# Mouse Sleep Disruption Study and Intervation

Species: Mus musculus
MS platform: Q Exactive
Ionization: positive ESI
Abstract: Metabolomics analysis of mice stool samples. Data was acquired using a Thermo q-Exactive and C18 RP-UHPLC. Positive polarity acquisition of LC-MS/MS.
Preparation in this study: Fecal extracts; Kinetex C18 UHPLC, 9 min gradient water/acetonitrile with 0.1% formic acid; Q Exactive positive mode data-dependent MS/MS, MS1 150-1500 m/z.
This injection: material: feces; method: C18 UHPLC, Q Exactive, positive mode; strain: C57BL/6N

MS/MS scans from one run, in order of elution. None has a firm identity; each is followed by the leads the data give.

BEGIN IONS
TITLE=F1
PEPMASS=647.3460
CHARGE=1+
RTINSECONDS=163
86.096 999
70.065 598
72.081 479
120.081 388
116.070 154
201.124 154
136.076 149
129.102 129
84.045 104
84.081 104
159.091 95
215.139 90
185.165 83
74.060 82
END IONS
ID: Best ion formula, uncertain: C28H51N6O9S+. Confidence 0.65.
Fragment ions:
  70.065 C4H8N+
  72.081 C4H10N+
  74.060 C3H8NO+
  84.045 C4H6NO+
  84.081 C5H10N+
  86.096 C5H12N+
  116.070 C5H10NO2+
  136.076 C8H10NO+
  159.091 C10H11N2+
  185.165 C10H21N2O+
  201.124 C9H17N2O3+
  215.139 C10H19N2O3+

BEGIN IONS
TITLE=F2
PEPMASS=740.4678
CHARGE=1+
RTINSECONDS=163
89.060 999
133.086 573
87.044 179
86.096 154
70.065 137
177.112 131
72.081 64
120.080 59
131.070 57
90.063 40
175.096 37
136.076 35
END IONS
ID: Likely HO-PEG16-OH, OCCOCCOCCOCCOCCOCCOCCOCCOCCOCCOCCOCCOCCOCCOCCOCCO (C32H66O17, [M+NH4]+). Confidence 0.81.
Fragment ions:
  87.044 C4H7O2+
  89.060 C4H9O2+ (*CCOCCO)
  131.070 C6H11O3+
  133.086 C6H13O3+ (*CCOCCOCCO)
  177.112 C8H17O4+ (*CCOCCOCCOCCO)
Ranked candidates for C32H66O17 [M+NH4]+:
  HO-PEG16-OH, OCCOCCOCCOCCOCCOCCOCCOCCOCCOCCOCCOCCOCCOCCOCCOCCO, p=81%
  not listed, p=19%

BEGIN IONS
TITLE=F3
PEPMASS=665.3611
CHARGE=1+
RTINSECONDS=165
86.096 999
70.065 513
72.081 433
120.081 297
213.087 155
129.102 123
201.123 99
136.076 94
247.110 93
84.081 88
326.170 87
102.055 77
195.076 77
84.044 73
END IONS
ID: Fragments with one fitting formula: 136.076 C8H10NO+, 102.055 C4H8NO2+, 86.096 C5H12N+, 84.081 C5H10N+, 84.044 C4H6NO+, 72.081 C4H10N+, 70.065 C4H8N+. Often a marker: 86.096 (leucine or isoleucine immonium), 70.065 (proline immonium); isomers are possible.

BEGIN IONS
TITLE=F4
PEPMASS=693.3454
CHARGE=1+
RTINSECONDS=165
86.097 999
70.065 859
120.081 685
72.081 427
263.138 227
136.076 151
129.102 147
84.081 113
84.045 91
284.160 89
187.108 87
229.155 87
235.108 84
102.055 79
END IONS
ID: Fragments with one fitting formula: 102.055 C4H8NO2+, 86.097 C5H12N+, 84.081 C5H10N+, 84.045 C4H6NO+, 72.081 C4H10N+, 70.065 C4H8N+. Often a marker: 86.097 (leucine or isoleucine immonium), 70.065 (proline immonium); isomers are possible.

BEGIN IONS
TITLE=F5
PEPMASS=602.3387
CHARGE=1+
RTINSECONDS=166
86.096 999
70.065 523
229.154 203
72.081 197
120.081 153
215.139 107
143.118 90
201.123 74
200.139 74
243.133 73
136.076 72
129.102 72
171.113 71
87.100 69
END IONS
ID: Best ion formula, uncertain: C27H48N5O10+. Confidence 0.59.
Fragment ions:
  70.065 C4H8N+
  72.081 C4H10N+
  86.096 C5H12N+
  136.076 C8H10NO+
  143.118 C7H15N2O+
  171.113 C8H15N2O2+
  200.139 C9H18N3O2+
  201.123 C9H17N2O3+
  215.139 C10H19N2O3+
  229.154 C11H21N2O3+
  243.133 C11H19N2O4+

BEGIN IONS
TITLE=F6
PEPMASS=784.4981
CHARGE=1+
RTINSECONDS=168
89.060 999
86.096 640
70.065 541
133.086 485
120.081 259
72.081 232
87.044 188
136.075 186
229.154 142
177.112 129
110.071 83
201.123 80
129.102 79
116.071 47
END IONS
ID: Fragments with one fitting formula: 89.060 C4H9O2+, 87.044 C4H7O2+, 86.096 C5H12N+, 72.081 C4H10N+, 70.065 C4H8N+. Often a marker: 89.060 (polyethylene glycol unit), 86.096 (leucine or isoleucine immonium), 70.065 (proline immonium); isomers are possible.

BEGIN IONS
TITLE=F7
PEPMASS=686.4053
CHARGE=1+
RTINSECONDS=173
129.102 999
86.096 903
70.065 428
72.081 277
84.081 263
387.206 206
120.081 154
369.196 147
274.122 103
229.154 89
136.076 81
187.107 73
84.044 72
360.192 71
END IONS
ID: Fragments with one fitting formula: 86.096 C5H12N+, 84.081 C5H10N+, 84.044 C4H6NO+, 72.081 C4H10N+, 70.065 C4H8N+. Often a marker: 86.096 (leucine or isoleucine immonium), 84.081 (lysine or pipecolate immonium), 70.065 (proline immonium); isomers are possible.

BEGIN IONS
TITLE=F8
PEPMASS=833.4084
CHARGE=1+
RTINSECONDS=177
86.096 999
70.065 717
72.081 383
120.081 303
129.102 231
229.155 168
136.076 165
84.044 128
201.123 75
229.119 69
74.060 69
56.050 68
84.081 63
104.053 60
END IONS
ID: Fragments with one fitting formula: 86.096 C5H12N+, 84.081 C5H10N+, 84.044 C4H6NO+, 74.060 C3H8NO+, 72.081 C4H10N+, 70.065 C4H8N+, 56.050 C3H6N+. Often a marker: 86.096 (leucine or isoleucine immonium), 70.065 (proline immonium); isomers are possible.

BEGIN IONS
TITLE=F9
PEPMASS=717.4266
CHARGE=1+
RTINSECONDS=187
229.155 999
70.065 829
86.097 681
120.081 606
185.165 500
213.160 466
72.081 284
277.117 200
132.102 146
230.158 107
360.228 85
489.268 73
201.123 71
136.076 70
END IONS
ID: Fragments with one fitting formula: 86.097 C5H12N+, 72.081 C4H10N+, 70.065 C4H8N+. Often a marker: 86.097 (leucine or isoleucine immonium), 70.065 (proline immonium); isomers are possible.

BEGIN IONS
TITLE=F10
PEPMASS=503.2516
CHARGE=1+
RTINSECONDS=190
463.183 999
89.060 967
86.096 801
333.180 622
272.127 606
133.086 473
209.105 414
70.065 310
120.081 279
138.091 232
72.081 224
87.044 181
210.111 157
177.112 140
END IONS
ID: Fragments with one fitting formula: 89.060 C4H9O2+, 87.044 C4H7O2+, 86.096 C5H12N+, 72.081 C4H10N+, 70.065 C4H8N+. Often a marker: 89.060 (polyethylene glycol unit), 86.096 (leucine or isoleucine immonium), 70.065 (proline immonium); isomers are possible.

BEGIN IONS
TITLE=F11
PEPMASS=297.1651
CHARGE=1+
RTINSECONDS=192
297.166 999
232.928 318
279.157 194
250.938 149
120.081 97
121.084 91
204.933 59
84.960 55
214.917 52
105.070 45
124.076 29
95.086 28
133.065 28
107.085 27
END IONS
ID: Fragments with one fitting formula: 107.085 C8H11+, 105.070 C8H9+, 95.086 C7H11+.

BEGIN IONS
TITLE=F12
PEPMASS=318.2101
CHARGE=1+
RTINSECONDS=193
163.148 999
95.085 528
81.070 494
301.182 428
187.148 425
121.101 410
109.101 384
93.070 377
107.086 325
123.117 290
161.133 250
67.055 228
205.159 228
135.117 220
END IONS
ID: C16H32NO3S+; most likely C16H28O3S as [M+NH4]+. No structure assigned. Confidence 0.82.
Fragment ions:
  67.055 C5H7+
  81.070 C6H9+
  93.070 C7H9+
  95.085 C7H11+
  107.086 C8H11+
  109.101 C8H13+
  121.101 C9H13+
  123.117 C9H15+
  135.117 C10H15+
  161.133 C12H17+
  163.148 C12H19+
  187.148 C14H19+
  205.159 C14H21O+
  301.182 C16H29O3S+ loss of NH3

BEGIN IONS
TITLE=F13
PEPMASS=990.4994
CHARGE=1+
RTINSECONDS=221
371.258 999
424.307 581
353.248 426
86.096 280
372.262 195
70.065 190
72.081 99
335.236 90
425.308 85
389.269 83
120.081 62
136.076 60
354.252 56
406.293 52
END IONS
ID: Fragments with one fitting formula: 86.096 C5H12N+, 72.081 C4H10N+, 70.065 C4H8N+. Often a marker: 86.096 (leucine or isoleucine immonium), 70.065 (proline immonium); isomers are possible.

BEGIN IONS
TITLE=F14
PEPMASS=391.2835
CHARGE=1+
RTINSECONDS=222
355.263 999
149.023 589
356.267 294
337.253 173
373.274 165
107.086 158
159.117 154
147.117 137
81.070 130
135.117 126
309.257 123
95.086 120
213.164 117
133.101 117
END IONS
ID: [M+H]+ of C24H38O4; probably 12-Ketolithocholic acid, CC(CCC(=O)O)C1CCC2C3CCC4CC(O)CCC4(C)C3CC(=O)C12C or a near isomer. Class: Steroids and steroid derivatives. Confidence 0.74.
Fragment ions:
  81.070 C6H9+
  95.086 C7H11+
  107.086 C8H11+
  133.101 C10H13+
  135.117 C10H15+
  147.117 C11H15+
  149.023 C8H5O3+
  159.117 C12H15+
  213.164 C16H21+
  309.257 C23H33+ loss of CH6O4
  337.253 C24H33O+ loss of 3 H2O
  355.263 C24H35O2+ loss of 2 H2O
  373.274 C24H37O3+ loss of H2O
Ranked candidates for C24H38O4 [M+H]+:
  12-Ketolithocholic acid, CC(CCC(=O)O)C1CCC2C3CCC4CC(O)CCC4(C)C3CC(=O)C12C, p=28%
  3beta-Hydroxy-11-oxo-5beta-cholan-24-oic Acid, CC(CCC(=O)O)C1CCC2C3CCC4CC(O)CCC4(C)C3C(=O)CC12C, p=12%
  3alpha,7beta-Dihydroxy-5beta-chol-22-en-24-oic Acid, CC(C=CC(=O)O)C1CCC2C3C(O)CC4CC(O)CCC4(C)C3CCC12C, p=6%
  7beta-Hydroxy-12-oxo-5beta-cholan-24-oic Acid, CC(CCC(=O)O)C1CCC2C3C(O)CC4CCCCC4(C)C3CC(=O)C12C, p=5%
  not listed, p=49%

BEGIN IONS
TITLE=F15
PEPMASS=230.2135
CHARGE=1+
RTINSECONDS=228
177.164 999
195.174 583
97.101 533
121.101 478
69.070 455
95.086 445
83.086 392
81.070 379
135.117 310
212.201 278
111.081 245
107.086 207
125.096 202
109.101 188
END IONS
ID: Fragments with one fitting formula: 83.086 C6H11+, 69.070 C5H9+.

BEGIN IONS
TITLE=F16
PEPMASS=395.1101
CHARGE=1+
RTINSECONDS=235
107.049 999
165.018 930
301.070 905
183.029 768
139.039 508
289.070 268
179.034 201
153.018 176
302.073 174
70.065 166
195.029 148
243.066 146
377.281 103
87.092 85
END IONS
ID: Fragments with one fitting formula: 87.092 C4H11N2+, 70.065 C4H8N+. Often a marker: 70.065 (proline immonium); isomers are possible.

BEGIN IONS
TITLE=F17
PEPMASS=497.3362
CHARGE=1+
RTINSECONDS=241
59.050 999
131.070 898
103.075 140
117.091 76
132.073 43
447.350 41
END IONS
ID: Fragments with one fitting formula: 59.050 C3H7O+. Tentative formulas, best first: C30H45N2O4+ (score 0.37, explains 85%).

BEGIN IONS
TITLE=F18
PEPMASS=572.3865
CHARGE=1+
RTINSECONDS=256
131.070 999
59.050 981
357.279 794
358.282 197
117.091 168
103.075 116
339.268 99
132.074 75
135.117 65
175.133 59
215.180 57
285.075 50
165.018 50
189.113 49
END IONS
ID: Fragments with one fitting formula: 135.117 C10H15+, 59.050 C3H7O+.

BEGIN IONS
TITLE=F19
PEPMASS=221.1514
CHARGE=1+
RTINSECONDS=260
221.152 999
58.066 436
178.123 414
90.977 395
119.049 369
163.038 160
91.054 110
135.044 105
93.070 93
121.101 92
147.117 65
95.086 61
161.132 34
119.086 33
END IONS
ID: The ion is C12H22NaO2+. Another ion of the same compound would help confirm this. Some main peaks are unassigned, so the spectrum may be mixed.

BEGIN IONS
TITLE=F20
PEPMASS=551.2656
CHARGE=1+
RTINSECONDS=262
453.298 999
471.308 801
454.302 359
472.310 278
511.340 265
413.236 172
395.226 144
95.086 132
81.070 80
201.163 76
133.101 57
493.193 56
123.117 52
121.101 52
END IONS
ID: C27H44NaO8S+; most likely C27H44O8S as [M+Na]+. No structure assigned. Class: Steroids and steroid derivatives. Confidence 0.88.
Fragment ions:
  81.070 C6H9+
  95.086 C7H11+
  121.101 C9H13+
  123.117 C9H15+
  133.101 C10H13+
  201.163 C15H21+
  395.226 C22H35O4S+
  413.236 C22H37O5S+
  453.298 C27H42NaO4+ loss of H2O4S
  471.308 C27H44NaO5+ loss of SO3

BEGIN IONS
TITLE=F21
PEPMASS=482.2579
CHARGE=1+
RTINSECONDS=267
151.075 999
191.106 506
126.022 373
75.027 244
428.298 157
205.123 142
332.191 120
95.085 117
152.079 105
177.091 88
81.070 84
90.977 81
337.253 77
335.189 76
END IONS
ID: C25H40NO6S+; most likely C25H39NO6S as [M+H]+. No structure assigned. Confidence 0.79.
Fragment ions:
  75.027 C3H7S+
  81.070 C6H9+
  95.085 C7H11+
  126.022 C2H8NO3S+
  151.075 C9H11O2+
  177.091 C11H13O2+
  191.106 C12H15O2+
  205.123 C13H17O2+
  332.191 C16H30NO4S+
  335.189 C16H31O5S+
  337.253 C24H33O+
Ranked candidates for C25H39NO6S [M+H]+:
  CC(=CCCC1(C)CCc2cc(O)c(C)c(C)c2O1)CCCC(C)C(=O)NCCS(=O)(=O)O (in silico), p=15%
  not listed, p=85%

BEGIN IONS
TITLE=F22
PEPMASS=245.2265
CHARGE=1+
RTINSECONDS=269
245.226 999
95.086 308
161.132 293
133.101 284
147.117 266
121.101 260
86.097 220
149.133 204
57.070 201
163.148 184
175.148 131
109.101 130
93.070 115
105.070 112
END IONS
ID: Fragments with one fitting formula: 163.148 C12H19+, 161.132 C12H17+, 149.133 C11H17+, 147.117 C11H15+, 133.101 C10H13+, 121.101 C9H13+, 109.101 C8H13+, 105.070 C8H9+, 95.086 C7H11+, 93.070 C7H9+, 57.070 C4H9+.

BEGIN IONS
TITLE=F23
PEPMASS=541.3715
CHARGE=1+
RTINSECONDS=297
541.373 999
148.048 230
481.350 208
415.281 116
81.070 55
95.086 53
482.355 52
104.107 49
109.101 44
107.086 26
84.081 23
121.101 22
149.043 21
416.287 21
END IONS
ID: Precursor loses C2H4O2 to 481.350. Fragments with one fitting formula: 121.101 C9H13+, 109.101 C8H13+, 107.086 C8H11+, 104.107 C5H14NO+, 95.086 C7H11+, 84.081 C5H10N+, 81.070 C6H9+. Often a marker: 104.107 (choline); isomers are possible.

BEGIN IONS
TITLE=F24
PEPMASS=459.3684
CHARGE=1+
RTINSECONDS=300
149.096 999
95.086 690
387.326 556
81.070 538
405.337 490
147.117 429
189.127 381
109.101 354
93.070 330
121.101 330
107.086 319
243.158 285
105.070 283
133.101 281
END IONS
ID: Tentatively the lipid FA 26:1;O4 (C26H50O6, [M+H]+). Confidence 0.55.
Fragment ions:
  81.070 C6H9+
  93.070 C7H9+
  95.086 C7H11+
  105.070 C8H9+
  107.086 C8H11+
  109.101 C8H13+
  121.101 C9H13+
  133.101 C10H13+
  147.117 C11H15+
  149.096 C10H13O+
  189.127 C13H17O+
  243.158 C13H23O4+
  387.326 C26H43O2+ loss of H8O4
  405.337 C26H45O3+ loss of 3 H2O

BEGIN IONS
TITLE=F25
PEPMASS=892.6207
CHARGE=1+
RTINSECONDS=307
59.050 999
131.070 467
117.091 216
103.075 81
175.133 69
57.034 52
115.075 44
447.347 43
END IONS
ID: Fragments with one fitting formula: 59.050 C3H7O+, 57.034 C3H5O+.

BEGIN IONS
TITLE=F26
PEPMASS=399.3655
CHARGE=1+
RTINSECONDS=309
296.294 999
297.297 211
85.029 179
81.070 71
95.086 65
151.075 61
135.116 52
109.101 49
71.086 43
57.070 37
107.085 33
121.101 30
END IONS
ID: Fragments with one fitting formula: 135.116 C10H15+, 95.086 C7H11+, 85.029 C4H5O2+, 81.070 C6H9+.

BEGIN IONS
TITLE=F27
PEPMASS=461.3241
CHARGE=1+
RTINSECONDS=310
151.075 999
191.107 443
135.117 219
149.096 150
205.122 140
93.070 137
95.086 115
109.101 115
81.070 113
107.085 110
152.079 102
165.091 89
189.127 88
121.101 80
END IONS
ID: C28H45O5+; most likely C28H44O5 as [M+H]+. No structure assigned. Class: Prenol lipids. Confidence 0.81.
Fragment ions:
  81.070 C6H9+
  93.070 C7H9+
  95.086 C7H11+
  107.085 C8H11+
  109.101 C8H13+
  121.101 C9H13+
  135.117 C10H15+
  149.096 C10H13O+
  151.075 C9H11O2+
  165.091 C10H13O2+
  189.127 C13H17O+
  191.107 C12H15O2+
  205.122 C13H17O2+
